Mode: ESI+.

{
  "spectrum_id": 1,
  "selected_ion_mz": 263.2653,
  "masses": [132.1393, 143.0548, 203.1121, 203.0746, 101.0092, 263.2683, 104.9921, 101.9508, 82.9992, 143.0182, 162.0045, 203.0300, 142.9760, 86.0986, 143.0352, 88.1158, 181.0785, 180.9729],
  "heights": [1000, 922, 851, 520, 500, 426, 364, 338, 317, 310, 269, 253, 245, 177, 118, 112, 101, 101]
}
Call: Possibly a dimer of the ion at 132.1393. RT 1023 s.

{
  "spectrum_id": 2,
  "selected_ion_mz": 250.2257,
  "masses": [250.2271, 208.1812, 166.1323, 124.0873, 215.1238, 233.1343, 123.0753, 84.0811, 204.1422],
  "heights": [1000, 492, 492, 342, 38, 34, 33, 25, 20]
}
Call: Neutral losses: C3H6 to 208.1812. Small ions: 84.0811 C5H10N+. RT 1091 s.

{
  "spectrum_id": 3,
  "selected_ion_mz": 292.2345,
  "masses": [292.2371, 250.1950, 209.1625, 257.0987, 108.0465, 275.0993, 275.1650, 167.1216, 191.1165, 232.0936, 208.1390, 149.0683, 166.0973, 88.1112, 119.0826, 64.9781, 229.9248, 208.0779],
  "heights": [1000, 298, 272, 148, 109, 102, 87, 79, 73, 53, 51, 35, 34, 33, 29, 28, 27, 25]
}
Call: Small ions: 88.1112 C5H14N+. RT 1069 s.

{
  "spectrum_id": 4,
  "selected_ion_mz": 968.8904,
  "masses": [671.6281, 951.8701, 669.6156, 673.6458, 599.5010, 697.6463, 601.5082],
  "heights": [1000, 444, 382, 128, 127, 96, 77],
  "assignment": ["", "C63H115O5+ (NH3 lost)", "C45H81O3+", "C45H85O3+", "C39H67O4+", "C47H85O3+", ""]
}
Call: Ion formula probably C63H118NO5+. Another ion of the same compound would help confirm this. RT 673 s.

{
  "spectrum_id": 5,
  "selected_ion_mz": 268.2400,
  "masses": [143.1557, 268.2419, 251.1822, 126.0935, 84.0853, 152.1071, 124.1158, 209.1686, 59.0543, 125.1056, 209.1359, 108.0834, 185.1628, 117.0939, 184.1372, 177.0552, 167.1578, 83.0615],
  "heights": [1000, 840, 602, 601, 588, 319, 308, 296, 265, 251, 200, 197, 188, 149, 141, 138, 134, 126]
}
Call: Neutral losses: C3H9N to 209.1686. Small ions: 83.0615 C4H7N2+. RT 716 s.

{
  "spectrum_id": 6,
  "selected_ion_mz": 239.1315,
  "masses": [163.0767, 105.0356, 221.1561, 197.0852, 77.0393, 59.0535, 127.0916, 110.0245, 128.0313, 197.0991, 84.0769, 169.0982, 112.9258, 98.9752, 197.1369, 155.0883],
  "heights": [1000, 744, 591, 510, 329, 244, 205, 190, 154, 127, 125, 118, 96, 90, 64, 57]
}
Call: Neutral losses: C3H6 to 197.0852. Small ions: 77.0393 C6H5+. RT 1102 s.

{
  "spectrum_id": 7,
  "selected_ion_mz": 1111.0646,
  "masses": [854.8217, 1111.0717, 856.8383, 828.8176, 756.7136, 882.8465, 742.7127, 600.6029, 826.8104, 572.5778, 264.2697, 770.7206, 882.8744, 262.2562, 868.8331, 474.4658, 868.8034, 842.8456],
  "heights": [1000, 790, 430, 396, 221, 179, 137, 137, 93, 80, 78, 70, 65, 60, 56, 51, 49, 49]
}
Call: Ion formula probably C73H140NO5+. RT 702 s.

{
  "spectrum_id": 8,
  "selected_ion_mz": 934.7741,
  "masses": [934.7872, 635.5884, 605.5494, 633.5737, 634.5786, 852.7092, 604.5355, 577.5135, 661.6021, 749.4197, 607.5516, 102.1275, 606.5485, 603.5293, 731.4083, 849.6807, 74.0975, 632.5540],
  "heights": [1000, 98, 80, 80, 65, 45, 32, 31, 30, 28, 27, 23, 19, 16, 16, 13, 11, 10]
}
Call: Small ions: 102.1275 C6H16N+, 74.0975 C4H12N+. RT 952 s.

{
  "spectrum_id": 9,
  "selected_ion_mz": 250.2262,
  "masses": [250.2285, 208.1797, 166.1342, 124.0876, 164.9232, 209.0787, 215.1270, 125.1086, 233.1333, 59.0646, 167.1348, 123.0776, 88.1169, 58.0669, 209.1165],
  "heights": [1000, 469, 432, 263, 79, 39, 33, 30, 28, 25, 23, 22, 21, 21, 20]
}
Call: Formula candidates: C15H28N3+ (47% of fragment height). RT 1069 s.

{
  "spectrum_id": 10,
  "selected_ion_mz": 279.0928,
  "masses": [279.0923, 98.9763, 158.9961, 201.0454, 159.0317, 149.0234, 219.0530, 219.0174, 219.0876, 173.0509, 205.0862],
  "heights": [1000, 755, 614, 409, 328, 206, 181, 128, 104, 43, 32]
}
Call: Composition C18H16OP+; not identified further. Much of the strong signal is not assigned to this ion. RT 1197 s.

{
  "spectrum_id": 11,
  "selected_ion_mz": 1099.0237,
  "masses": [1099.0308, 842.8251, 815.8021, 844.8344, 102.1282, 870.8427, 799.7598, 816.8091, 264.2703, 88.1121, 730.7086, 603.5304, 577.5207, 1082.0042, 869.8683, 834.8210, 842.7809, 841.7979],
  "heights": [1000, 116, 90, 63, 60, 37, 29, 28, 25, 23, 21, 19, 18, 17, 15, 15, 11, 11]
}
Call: Neutral losses: NH3 to 1082.0042. Small ions: 102.1282 C6H16N+, 88.1121 C5H14N+. RT 694 s.

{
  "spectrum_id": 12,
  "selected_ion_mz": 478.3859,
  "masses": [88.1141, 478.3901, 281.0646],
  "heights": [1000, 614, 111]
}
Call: Ion formula probably C29H52NO4+. Much of the strong signal is not assigned to this ion. RT 703 s.

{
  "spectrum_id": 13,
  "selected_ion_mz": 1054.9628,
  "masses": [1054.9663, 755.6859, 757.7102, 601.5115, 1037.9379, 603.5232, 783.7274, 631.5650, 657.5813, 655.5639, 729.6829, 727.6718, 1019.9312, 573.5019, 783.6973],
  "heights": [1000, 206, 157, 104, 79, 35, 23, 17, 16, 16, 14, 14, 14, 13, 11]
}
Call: Composition C68H128NO6+; not identified further. RT 697 s.

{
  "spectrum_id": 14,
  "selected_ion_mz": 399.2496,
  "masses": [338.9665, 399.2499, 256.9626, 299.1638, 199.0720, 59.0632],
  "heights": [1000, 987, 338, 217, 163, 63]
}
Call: Ion formula probably C18H40O7P+. RT 1200 s.

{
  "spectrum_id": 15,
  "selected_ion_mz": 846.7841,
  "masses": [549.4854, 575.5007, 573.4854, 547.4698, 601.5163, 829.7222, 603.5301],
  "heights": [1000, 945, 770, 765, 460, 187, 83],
  "assignment": ["C35H65O4+", "C37H67O4+", "", "C35H63O4+", "", "", ""]
}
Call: Ion formula probably C54H104NO5+. RT 742 s.

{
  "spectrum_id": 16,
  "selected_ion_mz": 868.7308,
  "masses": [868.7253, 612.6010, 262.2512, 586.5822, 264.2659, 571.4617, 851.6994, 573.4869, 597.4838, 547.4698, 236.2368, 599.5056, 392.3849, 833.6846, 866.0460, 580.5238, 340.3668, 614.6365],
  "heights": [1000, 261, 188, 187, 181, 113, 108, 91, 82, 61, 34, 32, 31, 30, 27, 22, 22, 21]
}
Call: Ion formula probably C55H98NO6+. A better scan would help confirm this. RT 711 s.

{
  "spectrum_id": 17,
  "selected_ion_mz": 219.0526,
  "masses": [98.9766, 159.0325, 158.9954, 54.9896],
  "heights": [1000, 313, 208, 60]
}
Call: Reads as metal adduct ion. RT 1191 s.

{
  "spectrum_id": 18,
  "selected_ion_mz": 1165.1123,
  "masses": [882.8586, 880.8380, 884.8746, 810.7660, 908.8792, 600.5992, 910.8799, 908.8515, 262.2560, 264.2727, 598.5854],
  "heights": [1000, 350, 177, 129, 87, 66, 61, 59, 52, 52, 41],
  "assignment": ["C59H112NO3+", "", "C59H114NO3+", "C54H100NO3+", "C61H114NO3+", "", "", "", "", "", ""]
}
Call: Ion formula probably C77H146NO5+. RT 720 s.
Ranked candidates for C77H145NO5 [M+H]+: 0.04 CCCCCCCCC=CCCCCCCCC(=O)OCCCCCCCCCCCCCC=CCC=CCCCCCCCCCCCCCCCCCCCC(=O)NC(CO)C(O)C=CCCCCCCCCCCCCCCCC; 0.03 CCCCCCCCC=CCCCCCCCC(=O)OCCCCCCCCCCCCCCCCCC=CCC=CCCCCCCCCCCCCCCCCCCCC(=O)NC(CO)C(O)C=CCCCCCCCCCCCC; 0.03 CCCCCCCCC=CCCCCCCCC(=O)OCCCCCCCCCCCC=CCC=CCCCCCCCCCCCCCCCCCCCC(=O)NC(CO)C(O)C=CCCCCCCCCCCCCCCCCCC; 0.03 CCCCCCCCC=CCCCCCCCC(=O)OCCCCCCCCCCCC=CCC=CCCCCCCCCCCCCCCCCCC(=O)NC(CO)C(O)C=CCCCCCCCCCCCCCCCCCCCC; 0.87 other

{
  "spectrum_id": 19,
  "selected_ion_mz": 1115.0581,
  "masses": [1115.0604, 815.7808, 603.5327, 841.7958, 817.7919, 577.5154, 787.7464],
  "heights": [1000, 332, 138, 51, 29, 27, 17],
  "assignment": ["C72H140NO6+ precursor", "C54H103O4+", "", "C56H105O4+", "", "", ""]
}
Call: C72H140NO6+; most likely C72H136O6 as [M+NH4]+. No structure assigned. Likely class: Glycerolipids. RT 789 s.

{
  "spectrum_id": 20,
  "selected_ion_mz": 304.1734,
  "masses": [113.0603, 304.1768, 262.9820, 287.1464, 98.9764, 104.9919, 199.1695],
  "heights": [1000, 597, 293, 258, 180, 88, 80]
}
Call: Formula candidates: C14H26NO6+ (39% of fragment height). RT 1121 s.

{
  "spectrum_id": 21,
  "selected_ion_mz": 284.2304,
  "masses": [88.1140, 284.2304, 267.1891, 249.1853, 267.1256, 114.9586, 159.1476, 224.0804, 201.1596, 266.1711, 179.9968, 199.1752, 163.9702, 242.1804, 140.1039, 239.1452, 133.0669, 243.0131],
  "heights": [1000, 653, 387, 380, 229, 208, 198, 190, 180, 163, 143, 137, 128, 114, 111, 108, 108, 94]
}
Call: Unassigned. RT 1037 s.

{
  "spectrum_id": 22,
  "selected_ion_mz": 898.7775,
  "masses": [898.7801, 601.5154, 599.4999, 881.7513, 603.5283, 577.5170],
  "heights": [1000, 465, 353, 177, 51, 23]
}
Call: Composition C57H104NO6+; not identified further. RT 671 s.

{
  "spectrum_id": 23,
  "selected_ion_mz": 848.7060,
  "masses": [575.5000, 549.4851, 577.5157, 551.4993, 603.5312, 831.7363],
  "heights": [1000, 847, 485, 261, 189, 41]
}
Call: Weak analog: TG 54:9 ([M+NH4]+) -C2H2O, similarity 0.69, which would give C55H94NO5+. RT 726 s.

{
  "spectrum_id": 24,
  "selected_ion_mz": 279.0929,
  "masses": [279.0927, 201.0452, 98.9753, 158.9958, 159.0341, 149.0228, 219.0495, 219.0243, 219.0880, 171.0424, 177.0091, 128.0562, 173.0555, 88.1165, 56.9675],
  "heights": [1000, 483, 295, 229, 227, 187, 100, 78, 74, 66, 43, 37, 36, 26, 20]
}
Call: Likely Triphenylphosphine oxide, O=P(c1ccccc1)(c1ccccc1)c1ccccc1 or a close isomer (C18H15OP, [M+H]+). RT 1069 s.

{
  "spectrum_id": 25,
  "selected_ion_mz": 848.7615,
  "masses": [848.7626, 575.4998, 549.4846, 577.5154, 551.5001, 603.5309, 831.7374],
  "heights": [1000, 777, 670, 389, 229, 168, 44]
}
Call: Ion formula probably C53H100NO6+. The selected precursor is its M+2 isotope peak. RT 714 s.

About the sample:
Species: Homo sapiens
Treatment: vehicle control (untreated)
Material: white adipose tissue
Method: positive ion mode
Dataset: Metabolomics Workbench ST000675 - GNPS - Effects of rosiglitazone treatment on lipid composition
